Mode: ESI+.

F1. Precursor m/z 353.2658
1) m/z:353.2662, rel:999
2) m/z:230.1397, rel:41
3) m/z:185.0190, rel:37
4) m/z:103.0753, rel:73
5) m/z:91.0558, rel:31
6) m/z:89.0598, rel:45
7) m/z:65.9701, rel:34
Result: Composition C19H38NaO4+; not identified further. Another ion of the same compound would help confirm this. RT 6.0 min.

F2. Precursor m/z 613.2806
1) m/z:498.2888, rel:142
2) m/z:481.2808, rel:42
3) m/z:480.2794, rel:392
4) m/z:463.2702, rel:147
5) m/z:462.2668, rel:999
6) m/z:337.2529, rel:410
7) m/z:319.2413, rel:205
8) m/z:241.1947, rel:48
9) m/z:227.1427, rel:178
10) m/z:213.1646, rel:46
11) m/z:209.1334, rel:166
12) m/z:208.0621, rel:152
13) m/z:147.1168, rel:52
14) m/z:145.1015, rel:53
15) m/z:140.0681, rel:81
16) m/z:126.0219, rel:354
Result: [M+NH4]+ of C26H45NO10S2; a weak lead is 3-Sulfocholyltaurine, CC(CCC(=O)NCCS(=O)(=O)O)C1CCC2C3C(O)CC4CC(OS(=O)(=O)O)CCC4(C)C3CC(O)C12C or something close to it. Class: Steroids and steroid derivatives. Confidence 0.52. RT 5.4 min.
Candidates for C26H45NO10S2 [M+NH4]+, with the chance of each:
- 3-Sulfocholyltaurine, CC(CCC(=O)NCCS(=O)(=O)O)C1CCC2C3C(O)CC4CC(OS(=O)(=O)O)CCC4(C)C3CC(O)C12C, p=0.28
- CC(CCC(=O)NCCS(=O)(=O)O)C1CCC2C3C(OS(=O)(=O)O)CC4CC(O)CCC4(C)C3CC(O)C12C, p=0.14
- CC(CCC(=O)NCCS(=O)(=O)O)C1CCC2C3C(O)CC4CC(O)CCC4(C)C3CC(OS(=O)(=O)O)C12C (in silico), p=0.03
- not listed, p=0.55
Fragment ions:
- m/z 498.2888 C23H48NO6S2+
- m/z 241.1947 C18H25+
- m/z 227.1427 C16H19O+
- m/z 213.1646 C16H21+
- m/z 209.1334 C16H17+
- m/z 208.0621 C13H8N2O+•
- m/z 147.1168 C11H15+
- m/z 145.1015 C11H13+
- m/z 126.0219 C2H8NO3S+

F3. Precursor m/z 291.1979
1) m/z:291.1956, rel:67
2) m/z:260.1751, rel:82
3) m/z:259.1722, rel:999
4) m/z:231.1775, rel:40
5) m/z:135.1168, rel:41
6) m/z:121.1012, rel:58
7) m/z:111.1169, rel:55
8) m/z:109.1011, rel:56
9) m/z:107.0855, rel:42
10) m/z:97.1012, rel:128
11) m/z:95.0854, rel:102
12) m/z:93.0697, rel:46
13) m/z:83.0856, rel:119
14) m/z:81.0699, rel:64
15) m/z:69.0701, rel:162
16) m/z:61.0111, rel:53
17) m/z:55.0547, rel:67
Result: Candidate ion formulas, none certain: C15H31O3S+ (95% of fragment height). Neutral losses: CH4O to 259.1722. Fragments with one fitting formula: 111.1169 C8H15+, 97.1012 C7H13+, 83.0856 C6H11+, 81.0699 C6H9+, 69.0701 C5H9+, 55.0547 C4H7+. RT 5.6 min.

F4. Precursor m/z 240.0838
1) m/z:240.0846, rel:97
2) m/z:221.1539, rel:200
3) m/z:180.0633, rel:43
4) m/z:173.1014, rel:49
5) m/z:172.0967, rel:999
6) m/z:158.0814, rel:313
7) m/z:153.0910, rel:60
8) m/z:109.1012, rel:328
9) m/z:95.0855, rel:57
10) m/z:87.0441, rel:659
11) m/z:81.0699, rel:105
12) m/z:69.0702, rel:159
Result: C11H14NO5+; most likely C11H13NO5 as [M+H]+. No structure assigned. Confidence 0.70. RT 5.9 min.
Fragment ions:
- m/z 240.0846 C11H14NO5+ (precursor)
- m/z 158.0814 C7H12NO3+ loss of C4H2O2
- m/z 153.0910 C9H13O2+ loss of C2HNO3
- m/z 109.1012 C8H13+
- m/z 95.0855 C7H11+
- m/z 87.0441 C4H7O2+
- m/z 81.0699 C6H9+
- m/z 69.0702 C5H9+

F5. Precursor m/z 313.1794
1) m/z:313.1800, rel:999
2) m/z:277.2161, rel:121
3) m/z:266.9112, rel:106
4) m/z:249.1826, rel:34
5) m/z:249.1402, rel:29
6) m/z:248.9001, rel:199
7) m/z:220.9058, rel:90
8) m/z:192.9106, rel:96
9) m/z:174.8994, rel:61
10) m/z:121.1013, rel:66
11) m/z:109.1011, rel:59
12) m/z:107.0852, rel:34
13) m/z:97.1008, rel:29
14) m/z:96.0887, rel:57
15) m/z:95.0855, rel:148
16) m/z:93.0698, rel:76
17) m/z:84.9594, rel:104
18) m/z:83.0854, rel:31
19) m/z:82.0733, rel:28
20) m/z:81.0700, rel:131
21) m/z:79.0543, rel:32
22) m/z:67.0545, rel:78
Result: Composition C20H25O3+; not identified further. RT 5.6 min.

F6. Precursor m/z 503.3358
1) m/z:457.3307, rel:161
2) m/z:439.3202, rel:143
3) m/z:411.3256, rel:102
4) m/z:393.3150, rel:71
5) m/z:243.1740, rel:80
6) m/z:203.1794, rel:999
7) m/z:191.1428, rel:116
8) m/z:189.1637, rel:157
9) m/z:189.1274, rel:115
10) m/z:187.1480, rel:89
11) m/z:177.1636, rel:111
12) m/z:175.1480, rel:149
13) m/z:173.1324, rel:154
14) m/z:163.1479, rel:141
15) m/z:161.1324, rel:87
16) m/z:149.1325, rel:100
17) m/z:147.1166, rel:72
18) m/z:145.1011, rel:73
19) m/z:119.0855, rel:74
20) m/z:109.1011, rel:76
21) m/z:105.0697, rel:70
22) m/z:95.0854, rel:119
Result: [M+H]+ of C30H46O6; probably Medicagenic acid, CC1(C)CCC2(C(=O)O)CCC3(C)C(=CCC4C5(C)CC(O)C(O)C(C)(C(=O)O)C5CCC43C)C2C1 or a near isomer. Class: Prenol lipids. Confidence 0.84. RT 5.6 min.
Candidates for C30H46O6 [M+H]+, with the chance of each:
- Medicagenic acid, CC1(C)CCC2(C(=O)O)CCC3(C)C(=CCC4C5(C)CC(O)C(O)C(C)(C(=O)O)C5CCC43C)C2C1, p=0.48
- not listed, p=0.52
Fragment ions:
- m/z 457.3307 C29H45O4+ loss of CH2O2
- m/z 439.3202 C29H43O3+ loss of CH2O2 + H2O
- m/z 411.3256 C28H43O2+ loss of C2H4O4
- m/z 393.3150 C28H41O+
- m/z 243.1740 C17H23O+
- m/z 203.1794 C15H23+
- m/z 191.1428 C13H19O+
- m/z 189.1637 C14H21+
- m/z 189.1274 C13H17O+
- m/z 187.1480 C14H19+
- m/z 177.1636 C13H21+
- m/z 175.1480 C13H19+
- m/z 173.1324 C13H17+
- m/z 163.1479 C12H19+
- m/z 161.1324 C12H17+
- m/z 149.1325 C11H17+
- m/z 147.1166 C11H15+
- m/z 145.1011 C11H13+
- m/z 119.0855 C9H11+
- m/z 109.1011 C8H13+
- m/z 105.0697 C8H9+
- m/z 95.0854 C7H11+

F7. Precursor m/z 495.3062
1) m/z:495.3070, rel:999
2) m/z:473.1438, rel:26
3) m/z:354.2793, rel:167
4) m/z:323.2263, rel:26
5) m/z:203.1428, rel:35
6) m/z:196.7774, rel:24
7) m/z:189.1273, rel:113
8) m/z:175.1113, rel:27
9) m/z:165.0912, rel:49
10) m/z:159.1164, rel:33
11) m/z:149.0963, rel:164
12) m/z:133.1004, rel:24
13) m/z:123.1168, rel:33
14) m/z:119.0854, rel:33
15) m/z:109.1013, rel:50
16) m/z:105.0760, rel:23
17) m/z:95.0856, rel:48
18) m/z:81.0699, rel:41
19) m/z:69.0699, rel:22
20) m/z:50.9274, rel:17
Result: C29H44NaO5+; most likely C29H44O5 as [M+Na]+. No structure assigned. Another ion of the same compound would help confirm this. Confidence 0.74. RT 5.7 min.
Fragment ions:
- m/z 495.3070 C29H44NaO5+ (precursor)
- m/z 203.1428 C14H19O+
- m/z 189.1273 C13H17O+
- m/z 175.1113 C12H15O+
- m/z 165.0912 C10H13O2+
- m/z 159.1164 C12H15+
- m/z 149.0963 C10H13O+
- m/z 133.1004 C10H13+
- m/z 123.1168 C9H15+
- m/z 119.0854 C9H11+
- m/z 109.1013 C8H13+
- m/z 95.0856 C7H11+
- m/z 81.0699 C6H9+
- m/z 69.0699 C5H9+

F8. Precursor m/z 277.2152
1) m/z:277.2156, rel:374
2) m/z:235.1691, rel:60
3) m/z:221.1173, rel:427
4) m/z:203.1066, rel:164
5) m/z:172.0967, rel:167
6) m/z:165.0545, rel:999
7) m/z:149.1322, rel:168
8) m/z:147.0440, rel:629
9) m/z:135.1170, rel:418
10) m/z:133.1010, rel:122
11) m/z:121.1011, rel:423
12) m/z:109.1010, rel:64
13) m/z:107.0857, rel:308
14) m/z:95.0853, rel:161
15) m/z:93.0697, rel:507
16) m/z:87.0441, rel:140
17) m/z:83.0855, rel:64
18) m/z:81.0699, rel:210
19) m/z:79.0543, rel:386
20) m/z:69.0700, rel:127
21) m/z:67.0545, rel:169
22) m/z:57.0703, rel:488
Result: Composition C18H29O2+; not identified further. Confidence 0.99. RT 6.0 min.
Fragment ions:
- m/z 277.2156 C18H29O2+ (precursor)
- m/z 235.1691 C15H23O2+ loss of C3H6
- m/z 149.1322 C11H17+
- m/z 135.1170 C10H15+
- m/z 133.1010 C10H13+
- m/z 121.1011 C9H13+
- m/z 109.1010 C8H13+
- m/z 107.0857 C8H11+
- m/z 95.0853 C7H11+
- m/z 93.0697 C7H9+
- m/z 87.0441 C4H7O2+
- m/z 83.0855 C6H11+
- m/z 81.0699 C6H9+
- m/z 79.0543 C6H7+
- m/z 69.0700 C5H9+
- m/z 67.0545 C5H7+
- m/z 57.0703 C4H9+

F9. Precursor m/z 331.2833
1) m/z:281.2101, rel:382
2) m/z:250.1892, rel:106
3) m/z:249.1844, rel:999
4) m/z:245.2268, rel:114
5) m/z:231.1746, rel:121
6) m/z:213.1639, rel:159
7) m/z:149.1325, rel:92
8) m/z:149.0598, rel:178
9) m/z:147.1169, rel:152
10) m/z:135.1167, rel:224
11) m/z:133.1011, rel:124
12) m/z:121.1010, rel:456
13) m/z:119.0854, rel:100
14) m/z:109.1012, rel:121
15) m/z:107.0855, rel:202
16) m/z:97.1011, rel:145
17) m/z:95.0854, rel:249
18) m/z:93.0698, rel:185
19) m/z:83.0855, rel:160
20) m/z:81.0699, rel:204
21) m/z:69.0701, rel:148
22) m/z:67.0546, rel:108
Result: C19H39O4+; most likely C19H38O4 as [M+H]+. No structure assigned. Class: Fatty Acyls. Confidence 0.98. RT 6.0 min.
Candidates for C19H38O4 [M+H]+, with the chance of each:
- methyl 10,18-dihydroxyoctadecanoate, COC(=O)CCCCCCCCC(O)CCCCCCCCO, p=0.19
- methyl 9,18-dihydroxyoctadecanoate, COC(=O)CCCCCCCC(O)CCCCCCCCCO, p=0.14
- methyl 9,10-dihydroxyoctadecanoate, CCCCCCCCC(O)C(O)CCCCCCCC(=O)OC, p=0.04
- not listed, p=0.63
Fragment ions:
- m/z 245.2268 C18H29+ loss of CH10O4
- m/z 149.1325 C11H17+
- m/z 147.1169 C11H15+
- m/z 135.1167 C10H15+
- m/z 133.1011 C10H13+
- m/z 121.1010 C9H13+
- m/z 119.0854 C9H11+
- m/z 109.1012 C8H13+
- m/z 107.0855 C8H11+
- m/z 97.1011 C7H13+
- m/z 95.0854 C7H11+
- m/z 93.0698 C7H9+
- m/z 83.0855 C6H11+
- m/z 81.0699 C6H9+
- m/z 69.0701 C5H9+
- m/z 67.0546 C5H7+

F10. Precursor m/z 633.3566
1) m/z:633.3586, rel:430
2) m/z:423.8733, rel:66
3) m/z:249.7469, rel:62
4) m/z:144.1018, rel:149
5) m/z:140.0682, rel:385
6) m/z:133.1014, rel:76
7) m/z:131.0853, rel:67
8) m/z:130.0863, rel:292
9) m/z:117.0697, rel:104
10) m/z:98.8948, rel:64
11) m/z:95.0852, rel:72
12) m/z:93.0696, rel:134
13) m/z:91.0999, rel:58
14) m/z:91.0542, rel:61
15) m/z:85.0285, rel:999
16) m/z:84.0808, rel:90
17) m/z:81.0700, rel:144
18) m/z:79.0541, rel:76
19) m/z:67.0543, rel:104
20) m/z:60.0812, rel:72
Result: Fragments with one fitting formula: 133.1014 C10H13+, 131.0853 C10H11+, 130.0863 C6H12NO2+, 117.0697 C9H9+, 95.0852 C7H11+, 93.0696 C7H9+, 91.0542 C7H7+, 85.0285 C4H5O2+, 84.0808 C5H10N+, 81.0700 C6H9+, 79.0541 C6H7+, 67.0543 C5H7+, 60.0812 C3H10N+. RT 5.6 min.

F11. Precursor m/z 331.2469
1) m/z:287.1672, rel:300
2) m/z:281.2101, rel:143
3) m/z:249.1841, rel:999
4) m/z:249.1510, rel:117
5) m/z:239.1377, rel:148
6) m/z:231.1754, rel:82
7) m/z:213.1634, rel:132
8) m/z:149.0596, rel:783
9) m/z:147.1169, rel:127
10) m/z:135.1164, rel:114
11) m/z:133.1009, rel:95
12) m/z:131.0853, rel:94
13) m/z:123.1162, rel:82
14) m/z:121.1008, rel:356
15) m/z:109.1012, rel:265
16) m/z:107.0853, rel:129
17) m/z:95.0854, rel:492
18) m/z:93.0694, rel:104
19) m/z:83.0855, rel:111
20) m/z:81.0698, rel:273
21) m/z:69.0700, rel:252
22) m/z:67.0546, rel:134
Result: C18H35O5+; most likely C18H34O5 as [M+H]+. No structure assigned. Class: Fatty Acyls. Confidence 0.87. RT 6.1 min.
Candidates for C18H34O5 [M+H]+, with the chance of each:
- COC(=O)CCCCCCCC(O)CCCCCCC(=O)OC (in silico), p=0.13
- not listed, p=0.87
Fragment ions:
- m/z 281.2101 C17H29O3+ loss of CH6O2
- m/z 249.1841 C16H25O2+ loss of C2H10O3
- m/z 231.1754 C16H23O+
- m/z 213.1634 C16H21+
- m/z 149.0596 C9H9O2+
- m/z 147.1169 C11H15+
- m/z 135.1164 C10H15+
- m/z 133.1009 C10H13+
- m/z 131.0853 C10H11+
- m/z 123.1162 C9H15+
- m/z 121.1008 C9H13+
- m/z 109.1012 C8H13+
- m/z 107.0853 C8H11+
- m/z 95.0854 C7H11+
- m/z 93.0694 C7H9+
- m/z 83.0855 C6H11+
- m/z 81.0698 C6H9+
- m/z 69.0700 C5H9+
- m/z 67.0546 C5H7+

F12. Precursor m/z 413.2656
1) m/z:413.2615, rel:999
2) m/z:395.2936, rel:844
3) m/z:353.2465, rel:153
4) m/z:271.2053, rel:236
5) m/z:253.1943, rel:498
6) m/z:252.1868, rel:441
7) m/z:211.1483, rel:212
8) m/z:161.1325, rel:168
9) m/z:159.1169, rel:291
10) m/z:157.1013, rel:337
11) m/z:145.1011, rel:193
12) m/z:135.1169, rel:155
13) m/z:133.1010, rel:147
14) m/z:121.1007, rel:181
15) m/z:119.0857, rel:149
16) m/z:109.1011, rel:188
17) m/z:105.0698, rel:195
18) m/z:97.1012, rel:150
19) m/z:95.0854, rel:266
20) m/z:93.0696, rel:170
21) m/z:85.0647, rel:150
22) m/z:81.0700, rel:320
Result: Neutral losses: C2H4O2 to 353.2465. Fragments with one fitting formula: 161.1325 C12H17+, 159.1169 C12H15+, 157.1013 C12H13+, 145.1011 C11H13+, 135.1169 C10H15+, 133.1010 C10H13+, 121.1007 C9H13+, 119.0857 C9H11+, 109.1011 C8H13+, 105.0698 C8H9+, 97.1012 C7H13+, 95.0854 C7H11+, 93.0696 C7H9+, 85.0647 C5H9O+, 81.0700 C6H9+. RT 5.5 min.

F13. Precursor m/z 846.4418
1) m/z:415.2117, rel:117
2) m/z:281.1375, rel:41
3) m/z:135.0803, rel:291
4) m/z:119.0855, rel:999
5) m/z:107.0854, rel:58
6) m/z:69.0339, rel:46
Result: Fragments with one fitting formula: 119.0855 C9H11+, 107.0854 C8H11+. RT 5.5 min.

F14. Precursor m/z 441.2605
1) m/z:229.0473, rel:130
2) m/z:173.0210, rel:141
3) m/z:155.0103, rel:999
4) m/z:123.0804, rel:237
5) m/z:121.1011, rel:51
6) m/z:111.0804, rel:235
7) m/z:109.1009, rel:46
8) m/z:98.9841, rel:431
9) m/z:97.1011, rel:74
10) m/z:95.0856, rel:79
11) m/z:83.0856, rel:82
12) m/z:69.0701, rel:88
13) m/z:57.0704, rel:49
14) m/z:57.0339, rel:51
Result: A weak lead: LPG O-14:1, C20H41O8P, [M+H]+. Confidence 0.61. RT 5.9 min.
Fragment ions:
- m/z 229.0473 C6H14O7P+
- m/z 173.0210 C3H10O6P+
- m/z 155.0103 C3H8O5P+
- m/z 123.0804 C8H11O+
- m/z 121.1011 C9H13+
- m/z 111.0804 C7H11O+
- m/z 109.1009 C8H13+
- m/z 98.9841 H4O4P+
- m/z 97.1011 C7H13+
- m/z 95.0856 C7H11+
- m/z 83.0856 C6H11+
- m/z 69.0701 C5H9+
- m/z 57.0704 C4H9+
- m/z 57.0339 C3H5O+

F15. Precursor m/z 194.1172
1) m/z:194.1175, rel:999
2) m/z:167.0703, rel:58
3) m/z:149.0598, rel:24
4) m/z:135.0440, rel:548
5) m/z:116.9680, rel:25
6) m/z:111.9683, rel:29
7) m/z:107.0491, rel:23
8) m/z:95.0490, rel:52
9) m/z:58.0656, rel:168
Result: Tentatively (4-carboxyphenyl)methyl-trimethylazanium, C[N+](C)(C)Cc1ccc(C(=O)O)cc1 (C11H16NO2, [M]+). Confidence 0.57. RT 5.5 min.
Candidates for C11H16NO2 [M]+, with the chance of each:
- (4-carboxyphenyl)methyl-trimethylazanium, C[N+](C)(C)Cc1ccc(C(=O)O)cc1, p=0.57
- (3-carboxyphenyl)methyl-trimethylazanium, C[N+](C)(C)Cc1cccc(C(=O)O)c1, p=0.06
- not listed, p=0.37
Fragment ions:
- m/z 194.1175 C11H16NO2+ (precursor)
- m/z 149.0598 C9H9O2+ loss of C2H7N
- m/z 135.0440 C8H7O2+ loss of C3H9N
- m/z 107.0491 C7H7O+ loss of C4H9NO
- m/z 95.0490 C6H7O+ loss of C5H9NO
- m/z 58.0656 C3H8N+

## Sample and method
Organism: Mus musculus
Mass spectrometer: Q Exactive
Preparation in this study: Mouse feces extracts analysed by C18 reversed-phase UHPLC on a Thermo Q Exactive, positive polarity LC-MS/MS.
This injection: genotype: wild type; material: feces; medium: normal chow diet
Title: SEED - Fpr1
Keywords: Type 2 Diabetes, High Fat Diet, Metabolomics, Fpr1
